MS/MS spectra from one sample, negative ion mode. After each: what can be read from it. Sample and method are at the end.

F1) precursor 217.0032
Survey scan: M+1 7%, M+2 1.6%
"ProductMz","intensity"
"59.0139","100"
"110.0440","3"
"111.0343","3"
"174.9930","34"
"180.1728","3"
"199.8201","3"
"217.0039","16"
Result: Formula candidates: C5H5N4O4S- (71% of fragment height); C4H11O6P2- (71% of fragment height). Top candidate: [M-H]- of C5H6N4O4S. Mass differences fit C2H2O to 174.9930. RT 11.9 min. Collision energy 77.

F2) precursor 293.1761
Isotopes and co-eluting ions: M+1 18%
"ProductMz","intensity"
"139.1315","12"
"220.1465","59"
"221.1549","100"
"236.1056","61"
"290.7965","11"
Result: Formula candidates: C17H25O4- (79% of fragment height). Top candidate: [M+CH3COO]- of C15H22O2. RT 11.9 min. Collision energy 77.

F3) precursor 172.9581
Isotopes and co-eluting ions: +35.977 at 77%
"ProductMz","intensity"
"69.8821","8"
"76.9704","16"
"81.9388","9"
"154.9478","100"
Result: The ion is C2H5O5S2-. This scan alone may not settle the call. Estimated probability 0.93. RT 11.9 min. Collision energy 77.
Assigned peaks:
- 76.9704: CHO2S-
- 154.9478: C2H3O4S2-

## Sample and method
Acquired on: Thermo Orbitrap Exploris 240
Run type: blank
Run details: material: Bacterial cells
Study: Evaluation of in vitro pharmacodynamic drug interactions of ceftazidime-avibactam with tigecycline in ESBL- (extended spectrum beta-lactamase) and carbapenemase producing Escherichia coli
